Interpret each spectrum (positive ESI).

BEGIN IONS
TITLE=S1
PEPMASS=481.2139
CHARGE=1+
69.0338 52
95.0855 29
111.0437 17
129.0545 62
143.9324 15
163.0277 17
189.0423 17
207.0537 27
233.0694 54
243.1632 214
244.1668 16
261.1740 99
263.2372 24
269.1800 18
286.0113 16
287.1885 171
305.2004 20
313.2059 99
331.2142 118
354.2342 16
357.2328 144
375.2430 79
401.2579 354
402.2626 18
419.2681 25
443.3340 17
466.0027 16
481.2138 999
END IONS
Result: Mass differences fit SO3 to 401.2579. Low-mass fragments fit 129.0545 C6H9O3+, 95.0855 C7H11+, 69.0338 C4H5O+. Elutes at 6.6 min.

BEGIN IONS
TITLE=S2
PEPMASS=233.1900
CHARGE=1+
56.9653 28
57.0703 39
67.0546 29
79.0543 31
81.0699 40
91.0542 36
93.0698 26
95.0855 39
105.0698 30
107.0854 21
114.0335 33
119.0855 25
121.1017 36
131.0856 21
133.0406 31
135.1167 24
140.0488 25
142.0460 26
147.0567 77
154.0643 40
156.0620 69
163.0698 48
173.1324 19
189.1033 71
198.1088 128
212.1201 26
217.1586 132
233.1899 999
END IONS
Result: Best ion formula, uncertain: C16H25O+. Possibly formed in the source. Elutes at 6.6 min.

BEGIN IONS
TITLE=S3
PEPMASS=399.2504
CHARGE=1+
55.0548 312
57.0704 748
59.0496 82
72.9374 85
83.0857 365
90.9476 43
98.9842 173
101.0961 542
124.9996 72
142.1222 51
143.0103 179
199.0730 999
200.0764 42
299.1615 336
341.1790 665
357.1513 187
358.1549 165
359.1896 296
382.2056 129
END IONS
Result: Tentatively Tri(butoxyethyl)phosphate, CCCCOCCOP(=O)(OCCOCCCC)OCCOCCCC (C18H39O7P, [M+H]+). Confidence 0.65. Elutes at 6.6 min.
Chance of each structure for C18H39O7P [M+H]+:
- Tri(butoxyethyl)phosphate, CCCCOCCOP(=O)(OCCOCCCC)OCCOCCCC 65%
- tris(2-butan-2-yloxyethyl) phosphate, CCC(C)OCCOP(=O)(OCCOC(C)CC)OCCOC(C)CC 5%
- tris[2-(2-methylpropoxy)ethyl] phosphate, CC(C)COCCOP(=O)(OCCOCC(C)C)OCCOCC(C)C 5%
- something else 25%
Peak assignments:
- 299.1615: C12H28O6P+
- 199.0730: C6H16O5P+
- 143.0103: C2H8O5P+
- 124.9996: C2H6O4P+
- 101.0961: C6H13O+
- 98.9842: H4O4P+
- 83.0857: C6H11+
- 59.0496: C3H7O+
- 57.0704: C4H9+
- 55.0548: C4H7+

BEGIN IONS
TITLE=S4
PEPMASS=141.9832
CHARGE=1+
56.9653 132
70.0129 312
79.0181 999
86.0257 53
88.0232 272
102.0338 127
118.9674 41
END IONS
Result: Low-mass fragments fit 79.0181 C5H3O+. Elutes at 6.6 min.

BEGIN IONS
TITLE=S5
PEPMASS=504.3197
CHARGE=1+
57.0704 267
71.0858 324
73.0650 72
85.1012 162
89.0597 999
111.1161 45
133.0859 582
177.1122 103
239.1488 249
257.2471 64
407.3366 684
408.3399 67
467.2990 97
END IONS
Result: [M+NH4]+ of C22H46O9S; probably C12-alkyl-5-ethoxy-sulfate, CCCCCCCCCCCCOCCOCCOCCOCCOCCOS(=O)(=O)O or a near isomer. Confidence 0.72. Elutes at 6.6 min.
Chance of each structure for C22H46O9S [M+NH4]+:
- C12-alkyl-5-ethoxy-sulfate, CCCCCCCCCCCCOCCOCCOCCOCCOCCOS(=O)(=O)O 72%
- something else 28%
Peak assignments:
- 407.3366: C22H47O6+ (loss of H3NO3S)
- 257.2471: C16H33O2+
- 239.1488: C10H23O6+
- 177.1122: C8H17O4+
- 133.0859: C6H13O3+
- 111.1161: C8H15+
- 89.0597: C4H9O2+
- 85.1012: C6H13+
- 73.0650: C4H9O+
- 71.0858: C5H11+
- 57.0704: C4H9+

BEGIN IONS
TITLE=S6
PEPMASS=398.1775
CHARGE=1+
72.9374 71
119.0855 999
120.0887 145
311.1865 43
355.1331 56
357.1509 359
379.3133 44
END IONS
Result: Probably not a sample metabolite as such: iron adduct ion, FeC16H38O5S+. Confidence 0.50. Elutes at 6.6 min.

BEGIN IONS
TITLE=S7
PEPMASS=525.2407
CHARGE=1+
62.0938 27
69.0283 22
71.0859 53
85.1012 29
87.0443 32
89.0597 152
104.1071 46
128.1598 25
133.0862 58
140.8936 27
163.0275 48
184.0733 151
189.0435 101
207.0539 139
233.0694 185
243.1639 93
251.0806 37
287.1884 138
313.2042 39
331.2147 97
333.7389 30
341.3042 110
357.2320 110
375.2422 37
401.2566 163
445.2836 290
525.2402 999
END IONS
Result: Mass differences fit SO3 to 445.2836. Low-mass fragments fit 133.0862 C6H13O3+, 104.1071 C5H14NO+, 89.0597 C4H9O2+, 87.0443 C4H7O2+, 85.1012 C6H13+, 71.0859 C5H11+. Often a marker: 133.0862 (polyethylene glycol unit), 104.1071 (choline), 89.0597 (polyethylene glycol unit); isomers are possible. Elutes at 6.6 min.

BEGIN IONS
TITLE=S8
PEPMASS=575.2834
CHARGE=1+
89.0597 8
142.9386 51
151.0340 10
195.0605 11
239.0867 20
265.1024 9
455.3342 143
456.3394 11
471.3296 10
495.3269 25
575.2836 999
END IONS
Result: Mass differences fit SO3 to 495.3269. Low-mass fragments fit 89.0597 C4H9O2+. Elutes at 6.6 min.

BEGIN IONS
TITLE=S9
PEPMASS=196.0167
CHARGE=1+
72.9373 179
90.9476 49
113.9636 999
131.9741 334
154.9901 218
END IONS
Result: Reads as inorganic or metal-containing ion. Confidence 0.80. Elutes at 6.7 min.

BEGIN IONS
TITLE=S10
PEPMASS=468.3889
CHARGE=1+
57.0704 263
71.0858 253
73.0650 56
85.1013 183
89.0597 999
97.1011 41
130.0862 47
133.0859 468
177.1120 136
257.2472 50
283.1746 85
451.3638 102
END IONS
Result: Tentatively Hexaethylene glycol monododecyl ether, CCCCCCCCCCCCOCCOCCOCCOCCOCCOCCO or a related isomer (C24H50O7, [M+NH4]+). Likely class: Organooxygen compounds. Confidence 0.57. Elutes at 6.7 min.
Chance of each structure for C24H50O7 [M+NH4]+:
- Hexaethylene glycol monododecyl ether, CCCCCCCCCCCCOCCOCCOCCOCCOCCOCCO 57%
- something else 43%
Peak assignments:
- 451.3638: C24H51O7+ (loss of NH3)
- 283.1746: C12H27O7+
- 257.2472: C16H33O2+
- 97.1011: C7H13+
- 85.1013: C6H13+
- 73.0650: C4H9O+
- 71.0858: C5H11+
- 57.0704: C4H9+

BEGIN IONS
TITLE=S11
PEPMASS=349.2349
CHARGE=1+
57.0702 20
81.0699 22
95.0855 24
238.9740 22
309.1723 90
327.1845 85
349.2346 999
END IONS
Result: Best ion formula, uncertain: C19H34NaO4+. A better scan would help confirm this. Elutes at 6.7 min.

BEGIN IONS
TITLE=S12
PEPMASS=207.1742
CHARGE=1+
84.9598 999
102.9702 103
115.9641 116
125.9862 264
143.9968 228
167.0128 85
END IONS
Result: Best ion formula, uncertain: C14H23O+. A better scan would help confirm this. Much of the strong signal is not assigned to this ion. Elutes at 6.7 min.

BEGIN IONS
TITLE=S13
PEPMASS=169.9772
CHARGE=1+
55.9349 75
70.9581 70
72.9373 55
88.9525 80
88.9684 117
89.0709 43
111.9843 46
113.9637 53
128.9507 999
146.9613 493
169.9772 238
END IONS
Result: Reads as inorganic or metal-containing ion. Confidence 0.80. Elutes at 6.7 min.

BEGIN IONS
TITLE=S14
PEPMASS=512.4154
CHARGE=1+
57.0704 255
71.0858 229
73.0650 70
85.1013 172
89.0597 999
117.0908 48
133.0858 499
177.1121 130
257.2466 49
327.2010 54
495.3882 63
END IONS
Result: Tentatively Dodecylheptaglycol, CCCCCCCCCCCCOCCOCCOCCOCCOCCOCCOCCO or a related isomer (C26H54O8, [M+NH4]+). Likely class: Organooxygen compounds. Confidence 0.54. Elutes at 6.7 min.
Chance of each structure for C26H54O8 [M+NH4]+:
- Dodecylheptaglycol, CCCCCCCCCCCCOCCOCCOCCOCCOCCOCCOCCO 54%
- something else 46%
Peak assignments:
- 495.3882: C26H55O8+ (loss of NH3)
- 327.2010: C14H31O8+
- 257.2466: C16H33O2+
- 177.1121: C8H17O4+
- 133.0858: C6H13O3+
- 117.0908: C6H13O2+
- 89.0597: C4H9O2+
- 85.1013: C6H13+
- 73.0650: C4H9O+
- 71.0858: C5H11+
- 57.0704: C4H9+

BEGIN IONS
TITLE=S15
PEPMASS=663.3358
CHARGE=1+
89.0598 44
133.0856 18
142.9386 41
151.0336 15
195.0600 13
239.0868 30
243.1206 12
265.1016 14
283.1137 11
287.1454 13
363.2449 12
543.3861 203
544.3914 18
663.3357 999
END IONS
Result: Low-mass fragments fit 133.0856 C6H13O3+, 89.0598 C4H9O2+. Often a marker: 89.0598 (polyethylene glycol unit); isomers are possible. Elutes at 6.7 min.

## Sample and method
Sample origin: Mus musculus
MS platform: Q Exactive
Preparation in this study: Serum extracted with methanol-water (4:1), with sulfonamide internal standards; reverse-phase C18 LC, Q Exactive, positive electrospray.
Strain: C57BL/6N
Extract: methanol-water (4:1)
Method: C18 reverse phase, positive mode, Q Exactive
Treatment: sleep deprivation
Material: serum
Study: ONR Primary - plasma
